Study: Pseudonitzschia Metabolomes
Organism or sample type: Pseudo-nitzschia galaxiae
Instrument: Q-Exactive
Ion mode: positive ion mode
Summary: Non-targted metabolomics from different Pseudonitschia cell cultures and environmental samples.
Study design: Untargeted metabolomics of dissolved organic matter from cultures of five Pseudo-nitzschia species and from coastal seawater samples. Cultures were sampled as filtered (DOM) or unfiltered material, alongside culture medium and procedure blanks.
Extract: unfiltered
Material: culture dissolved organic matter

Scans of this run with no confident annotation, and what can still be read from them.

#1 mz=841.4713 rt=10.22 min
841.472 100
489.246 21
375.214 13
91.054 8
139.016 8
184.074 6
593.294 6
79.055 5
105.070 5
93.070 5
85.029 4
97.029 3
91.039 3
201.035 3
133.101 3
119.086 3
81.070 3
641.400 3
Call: Low-mass fragments fit 105.070 C8H9+, 93.070 C7H9+, 91.054 C7H7+, 85.029 C4H5O2+, 79.055 C6H7+. Often a marker: 91.054 (benzyl or tropylium); isomers are possible. No formula scored well. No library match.

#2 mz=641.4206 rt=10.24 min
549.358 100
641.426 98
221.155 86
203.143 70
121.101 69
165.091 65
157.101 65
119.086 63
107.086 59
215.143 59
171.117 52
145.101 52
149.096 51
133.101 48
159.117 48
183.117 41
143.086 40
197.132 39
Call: Low-mass fragments fit 165.091 C10H13O2+, 157.101 C12H13+, 121.101 C9H13+, 119.086 C9H11+, 107.086 C8H11+. No formula scored well. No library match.

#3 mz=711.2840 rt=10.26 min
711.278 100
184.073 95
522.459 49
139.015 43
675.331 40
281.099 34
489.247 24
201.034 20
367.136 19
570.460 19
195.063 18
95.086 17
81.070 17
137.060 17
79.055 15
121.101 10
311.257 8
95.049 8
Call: Low-mass fragments fit 137.060 C8H9O2+, 121.101 C9H13+, 95.086 C7H11+, 81.070 C6H9+, 79.055 C6H7+. No formula scored well. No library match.

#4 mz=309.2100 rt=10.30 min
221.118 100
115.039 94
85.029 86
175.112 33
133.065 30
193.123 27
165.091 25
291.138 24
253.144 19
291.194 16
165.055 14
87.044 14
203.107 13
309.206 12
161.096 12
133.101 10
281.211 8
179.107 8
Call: Low-mass fragments fit 133.101 C10H13+, 87.044 C4H7O2+, 85.029 C4H5O2+. No formula scored well. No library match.

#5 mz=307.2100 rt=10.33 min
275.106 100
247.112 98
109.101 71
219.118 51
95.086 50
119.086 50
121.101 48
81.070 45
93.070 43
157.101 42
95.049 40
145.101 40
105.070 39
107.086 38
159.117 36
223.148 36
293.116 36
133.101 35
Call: Low-mass fragments fit 121.101 C9H13+, 119.086 C9H11+, 109.101 C8H13+, 95.086 C7H11+, 81.070 C6H9+. No formula scored well. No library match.

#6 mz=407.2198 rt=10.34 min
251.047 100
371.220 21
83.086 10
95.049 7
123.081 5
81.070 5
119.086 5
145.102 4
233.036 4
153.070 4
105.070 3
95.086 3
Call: Best ion formula, uncertain: C24H32NaO4+. This scan alone may not settle the call. Much of the strong signal is not assigned to this ion.

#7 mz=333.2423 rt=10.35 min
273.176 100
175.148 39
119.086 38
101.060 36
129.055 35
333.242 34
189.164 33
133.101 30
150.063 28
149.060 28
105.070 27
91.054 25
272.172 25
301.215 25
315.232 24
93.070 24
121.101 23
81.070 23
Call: Losses from the precursor: H2O to 315.232, CH4O to 301.215. The ion is C21H33O3+. Estimated probability 1.00.

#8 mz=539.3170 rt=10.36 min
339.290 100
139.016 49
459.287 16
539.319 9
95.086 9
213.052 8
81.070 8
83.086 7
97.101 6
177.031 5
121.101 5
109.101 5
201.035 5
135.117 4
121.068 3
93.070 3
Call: Best ion formula, uncertain: C26H52O7PS+. Estimated probability 0.61.

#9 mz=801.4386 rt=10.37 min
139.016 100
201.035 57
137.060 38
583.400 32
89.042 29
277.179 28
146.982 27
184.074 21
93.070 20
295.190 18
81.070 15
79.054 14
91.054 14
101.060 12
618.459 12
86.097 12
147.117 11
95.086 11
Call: Low-mass fragments fit 137.060 C8H9O2+, 93.070 C7H9+, 91.054 C7H7+, 81.070 C6H9+, 79.054 C6H7+. No formula scored well. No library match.

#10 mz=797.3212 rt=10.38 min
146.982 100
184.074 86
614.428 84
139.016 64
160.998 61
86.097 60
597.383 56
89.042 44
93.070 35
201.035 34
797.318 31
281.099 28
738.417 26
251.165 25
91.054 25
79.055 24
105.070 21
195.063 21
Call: Low-mass fragments fit 105.070 C8H9+, 93.070 C7H9+, 91.054 C7H7+, 86.097 C5H12N+, 79.055 C6H7+. Often a marker: 91.054 (benzyl or tropylium); isomers are possible. No formula scored well. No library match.

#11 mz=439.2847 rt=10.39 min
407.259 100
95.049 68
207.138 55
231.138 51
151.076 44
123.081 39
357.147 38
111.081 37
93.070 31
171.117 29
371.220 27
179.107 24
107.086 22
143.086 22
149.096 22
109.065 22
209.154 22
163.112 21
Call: Losses from the precursor: CH4O to 407.259. Best ion formula, uncertain: C28H39O4+. Estimated probability 0.81.

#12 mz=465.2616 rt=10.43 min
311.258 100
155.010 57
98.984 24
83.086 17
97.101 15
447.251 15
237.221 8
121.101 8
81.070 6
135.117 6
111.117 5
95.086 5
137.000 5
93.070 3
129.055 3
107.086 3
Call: Losses from the precursor: H2O to 447.251. Best ion formula, uncertain: C22H42O8P+. Estimated probability 0.81.

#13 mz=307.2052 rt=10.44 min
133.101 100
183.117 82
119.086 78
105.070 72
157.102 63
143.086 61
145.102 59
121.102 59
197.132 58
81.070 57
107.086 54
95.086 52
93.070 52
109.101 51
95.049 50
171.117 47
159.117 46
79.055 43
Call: Best ion formula, uncertain: C22H27O+. Estimated probability 0.81.

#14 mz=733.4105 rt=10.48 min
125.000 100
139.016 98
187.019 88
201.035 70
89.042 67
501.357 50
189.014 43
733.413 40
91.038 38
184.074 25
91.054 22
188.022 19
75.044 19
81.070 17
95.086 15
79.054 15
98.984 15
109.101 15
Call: Low-mass fragments fit 95.086 C7H11+, 91.054 C7H7+, 81.070 C6H9+, 79.054 C6H7+, 75.044 C3H7O2+. Often a marker: 91.054 (benzyl or tropylium); isomers are possible. No formula scored well. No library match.

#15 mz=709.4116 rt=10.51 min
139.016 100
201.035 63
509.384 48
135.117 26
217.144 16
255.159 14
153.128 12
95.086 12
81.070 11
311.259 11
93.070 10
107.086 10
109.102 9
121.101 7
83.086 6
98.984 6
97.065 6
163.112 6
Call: Low-mass fragments fit 153.128 C10H17O+, 135.117 C10H15+, 95.086 C7H11+, 93.070 C7H9+, 81.070 C6H9+. No formula scored well. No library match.

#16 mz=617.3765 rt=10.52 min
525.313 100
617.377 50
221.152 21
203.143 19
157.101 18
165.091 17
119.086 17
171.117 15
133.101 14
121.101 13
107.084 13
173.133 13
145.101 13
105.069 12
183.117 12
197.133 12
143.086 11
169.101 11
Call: Low-mass fragments fit 171.117 C13H15+, 165.091 C10H13O2+, 157.101 C12H13+, 133.101 C10H13+, 119.086 C9H11+. No formula scored well. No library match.

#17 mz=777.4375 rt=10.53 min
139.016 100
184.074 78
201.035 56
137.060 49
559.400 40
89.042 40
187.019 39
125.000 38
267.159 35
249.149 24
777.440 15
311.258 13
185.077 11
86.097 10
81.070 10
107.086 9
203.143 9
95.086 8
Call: Low-mass fragments fit 137.060 C8H9O2+, 107.086 C8H11+, 95.086 C7H11+, 86.097 C5H12N+, 81.070 C6H9+. No formula scored well. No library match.

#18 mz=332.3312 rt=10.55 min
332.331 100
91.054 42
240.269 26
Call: [M]+ of C23H42N: Benzyl-dimethyl-tetradecylammonium, CCCCCCCCCCCCCC[N+](C)(C)Cc1ccccc1, or an isomer much like it. Likely class: Benzene and substituted derivatives. Estimated probability 0.97.
Chance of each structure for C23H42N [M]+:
- Benzyl-dimethyl-tetradecylammonium, CCCCCCCCCCCCCC[N+](C)(C)Cc1ccccc1 (0.97)
- none of these (0.03)

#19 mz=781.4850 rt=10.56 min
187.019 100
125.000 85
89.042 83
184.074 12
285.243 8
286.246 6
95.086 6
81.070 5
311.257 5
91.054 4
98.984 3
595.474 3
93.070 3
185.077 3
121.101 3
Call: Low-mass fragments fit 95.086 C7H11+, 81.070 C6H9+. No formula scored well. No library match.

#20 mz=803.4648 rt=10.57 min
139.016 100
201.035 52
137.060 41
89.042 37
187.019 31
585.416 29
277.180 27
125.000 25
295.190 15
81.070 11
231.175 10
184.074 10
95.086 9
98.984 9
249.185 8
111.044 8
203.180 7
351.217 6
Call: Low-mass fragments fit 137.060 C8H9O2+, 111.044 C6H7O2+, 95.086 C7H11+, 81.070 C6H9+. No formula scored well. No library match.

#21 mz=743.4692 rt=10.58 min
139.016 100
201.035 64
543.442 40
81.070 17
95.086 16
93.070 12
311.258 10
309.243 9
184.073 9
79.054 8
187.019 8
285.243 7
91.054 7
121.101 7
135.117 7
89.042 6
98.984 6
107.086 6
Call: Low-mass fragments fit 95.086 C7H11+, 93.070 C7H9+, 91.054 C7H7+, 81.070 C6H9+, 79.054 C6H7+. No formula scored well. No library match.

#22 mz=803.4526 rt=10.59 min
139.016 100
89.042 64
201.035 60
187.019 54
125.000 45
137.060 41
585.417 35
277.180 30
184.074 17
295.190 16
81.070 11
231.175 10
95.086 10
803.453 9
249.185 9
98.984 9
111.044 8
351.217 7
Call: Low-mass fragments fit 137.060 C8H9O2+, 111.044 C6H7O2+, 95.086 C7H11+, 81.070 C6H9+. No formula scored well. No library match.

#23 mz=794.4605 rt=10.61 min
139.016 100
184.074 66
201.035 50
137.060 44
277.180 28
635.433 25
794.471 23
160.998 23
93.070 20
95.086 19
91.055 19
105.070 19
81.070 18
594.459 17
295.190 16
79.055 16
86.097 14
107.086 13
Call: A weak lead: PS 36:7;O, C42H68NO11P, [M+H]+. Estimated probability 0.54.

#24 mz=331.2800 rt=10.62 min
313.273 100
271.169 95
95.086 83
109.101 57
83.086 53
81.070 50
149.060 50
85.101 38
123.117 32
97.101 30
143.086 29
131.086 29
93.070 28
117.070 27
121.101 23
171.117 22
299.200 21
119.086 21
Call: Low-mass fragments fit 109.101 C8H13+, 95.086 C7H11+, 85.101 C6H13+, 83.086 C6H11+, 81.070 C6H9+. No formula scored well. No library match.

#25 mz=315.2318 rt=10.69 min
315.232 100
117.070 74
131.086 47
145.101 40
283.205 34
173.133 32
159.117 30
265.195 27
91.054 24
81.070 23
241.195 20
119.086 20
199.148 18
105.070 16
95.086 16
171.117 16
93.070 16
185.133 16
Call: Losses from the precursor: CH4O to 283.205. A weak lead: FA 20:5;O methyl ester, C21H32O3, [M+H-H2O]+. Estimated probability 0.84.
